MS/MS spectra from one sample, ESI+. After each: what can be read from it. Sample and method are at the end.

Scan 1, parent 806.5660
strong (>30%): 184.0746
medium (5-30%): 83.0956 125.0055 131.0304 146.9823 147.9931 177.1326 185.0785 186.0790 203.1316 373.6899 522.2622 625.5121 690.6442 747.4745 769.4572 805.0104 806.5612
A weak lead: PC 38:6, C46H80NO8P, [M+H]+. It comes off at 11.5 min.

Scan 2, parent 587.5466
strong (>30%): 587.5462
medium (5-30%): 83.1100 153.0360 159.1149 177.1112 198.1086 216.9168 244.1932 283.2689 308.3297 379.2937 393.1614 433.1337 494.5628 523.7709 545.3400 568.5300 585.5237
Tentative composition C36H72N2NaO2+. This ion alone may not settle the call. It comes off at 11.3 min.

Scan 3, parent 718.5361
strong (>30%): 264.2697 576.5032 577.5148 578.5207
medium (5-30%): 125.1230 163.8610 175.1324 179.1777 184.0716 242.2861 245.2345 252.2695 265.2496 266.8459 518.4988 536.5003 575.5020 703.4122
Tentative composition C39H77NO8P+. It comes off at 10.9 min.
Assigned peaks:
  575.5020 C37H67O4+
  264.2697 C18H34N+
  252.2695 C17H34N+
  242.2861 C16H36N+
  175.1324 C9H19O3+

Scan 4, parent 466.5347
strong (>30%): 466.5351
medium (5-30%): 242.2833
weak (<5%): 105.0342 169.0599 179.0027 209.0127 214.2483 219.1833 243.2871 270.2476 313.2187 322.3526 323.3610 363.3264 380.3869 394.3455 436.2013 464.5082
Tentative composition C32H68N+. It comes off at 10.4 min.

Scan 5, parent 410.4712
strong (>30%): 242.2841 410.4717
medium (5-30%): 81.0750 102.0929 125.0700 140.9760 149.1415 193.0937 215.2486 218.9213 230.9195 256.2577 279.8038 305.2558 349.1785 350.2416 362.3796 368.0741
Tentative composition C28H60N+. Some main peaks are unassigned, so the spectrum may be mixed. It comes off at 11.4 min.

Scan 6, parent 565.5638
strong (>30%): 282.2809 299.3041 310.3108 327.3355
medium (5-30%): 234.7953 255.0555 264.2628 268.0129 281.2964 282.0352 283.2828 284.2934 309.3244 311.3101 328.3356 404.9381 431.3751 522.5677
Tentatively N-[2-(hexadecanoylamino)ethyl]octadecanamide, CCCCCCCCCCCCCCCCCC(=O)NCCNC(=O)CCCCCCCCCCCCCCC or a related isomer (C36H72N2O2, [M+H]+). A better scan would help confirm this. It comes off at 10.9 min.
Chance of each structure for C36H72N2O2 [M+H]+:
  N-[2-(hexadecanoylamino)ethyl]octadecanamide, CCCCCCCCCCCCCCCCCC(=O)NCCNC(=O)CCCCCCCCCCCCCCC (68%)
  other (32%)
Assigned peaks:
  327.3355 C20H43N2O+
  310.3108 C20H40NO+
  309.3244 C20H41N2+
  299.3041 C18H39N2O+
  284.2934 C18H38NO+
  282.2809 C18H36NO+
  281.2964 C18H37N2+

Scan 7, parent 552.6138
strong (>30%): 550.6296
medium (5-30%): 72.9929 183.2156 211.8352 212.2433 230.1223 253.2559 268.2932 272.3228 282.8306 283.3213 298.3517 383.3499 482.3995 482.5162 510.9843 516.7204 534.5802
Low-mass fragments fit 72.9929 C2HO3+. It comes off at 11.2 min.

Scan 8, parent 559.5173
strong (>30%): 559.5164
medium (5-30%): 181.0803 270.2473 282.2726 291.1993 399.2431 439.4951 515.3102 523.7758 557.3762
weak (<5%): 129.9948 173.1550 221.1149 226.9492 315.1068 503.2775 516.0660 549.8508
Tentative composition C34H68N2NaO2+. This ion alone may not settle the call. It comes off at 11.0 min.

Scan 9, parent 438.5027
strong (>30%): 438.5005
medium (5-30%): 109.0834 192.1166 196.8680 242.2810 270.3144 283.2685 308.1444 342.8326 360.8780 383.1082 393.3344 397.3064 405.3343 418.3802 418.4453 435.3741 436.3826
Tentative composition C30H64N+. A better scan would help confirm this. It comes off at 10.8 min.

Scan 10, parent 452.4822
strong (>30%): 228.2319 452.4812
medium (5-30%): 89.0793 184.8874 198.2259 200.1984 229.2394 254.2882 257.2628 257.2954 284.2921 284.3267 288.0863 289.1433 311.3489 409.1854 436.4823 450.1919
Tentative composition C30H62NO+. It comes off at 10.8 min.

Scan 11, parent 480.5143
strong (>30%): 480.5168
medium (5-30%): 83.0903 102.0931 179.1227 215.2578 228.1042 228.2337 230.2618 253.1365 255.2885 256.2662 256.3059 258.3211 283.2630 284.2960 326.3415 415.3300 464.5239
Tentative composition C32H66NO+. It comes off at 11.3 min.

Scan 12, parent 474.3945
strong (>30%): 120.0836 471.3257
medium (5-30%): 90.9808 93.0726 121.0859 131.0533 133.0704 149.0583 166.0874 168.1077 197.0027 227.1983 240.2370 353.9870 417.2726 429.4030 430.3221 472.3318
The ion is C30H52NO3+. Some main peaks are unassigned, so the spectrum may be mixed. It comes off at 10.4 min.

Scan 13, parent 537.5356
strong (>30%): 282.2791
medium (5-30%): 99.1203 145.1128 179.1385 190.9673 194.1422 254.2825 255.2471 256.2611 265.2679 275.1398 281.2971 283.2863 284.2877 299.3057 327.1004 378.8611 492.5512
Ion C34H69N2O2+, likely [M+H]+ of C34H68N2O2; structure open. It comes off at 11.1 min.
Chance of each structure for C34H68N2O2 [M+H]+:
  N-[2-(hexadecanoylamino)ethyl]hexadecanamide, CCCCCCCCCCCCCCCC(=O)NCCNC(=O)CCCCCCCCCCCCCCC (20%)
  2-hexyl-N-[2-(2-hexyldecanoylamino)ethyl]decanamide, CCCCCCCCC(CCCCCC)C(=O)NCCNC(=O)C(CCCCCC)CCCCCCCC (3%)
  other (77%)
Assigned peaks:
  299.3057 C18H39N2O+
  282.2791 C18H36NO+
  281.2971 C18H37N2+
  254.2825 C17H36N+

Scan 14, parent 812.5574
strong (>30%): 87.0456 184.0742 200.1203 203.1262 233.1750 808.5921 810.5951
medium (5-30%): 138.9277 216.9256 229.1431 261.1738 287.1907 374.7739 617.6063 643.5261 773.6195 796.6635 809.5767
No annotation. It comes off at 10.6 min.

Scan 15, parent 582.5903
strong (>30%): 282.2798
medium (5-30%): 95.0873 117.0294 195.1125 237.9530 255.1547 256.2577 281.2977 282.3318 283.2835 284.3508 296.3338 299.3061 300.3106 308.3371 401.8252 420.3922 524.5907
Tentative composition C36H76N3O2+. This ion alone may not settle the call. It comes off at 10.5 min.
Assigned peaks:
  524.5907 C34H74N3+
  299.3061 C18H39N2O+
  296.3338 C20H42N+
  282.2798 C18H36NO+

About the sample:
Organism listed for the study: Homo sapiens
Mass spectrometer: maXis
Study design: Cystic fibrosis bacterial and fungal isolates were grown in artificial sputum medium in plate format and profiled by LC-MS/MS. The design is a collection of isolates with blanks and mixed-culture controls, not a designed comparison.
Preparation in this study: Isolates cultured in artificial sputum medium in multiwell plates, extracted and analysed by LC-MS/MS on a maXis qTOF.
Sample: medium: artificial sputum medium; material: culture
Project: CF Strains ASM Media
Keywords: Cystic Fibrosis, isolates, pathogen
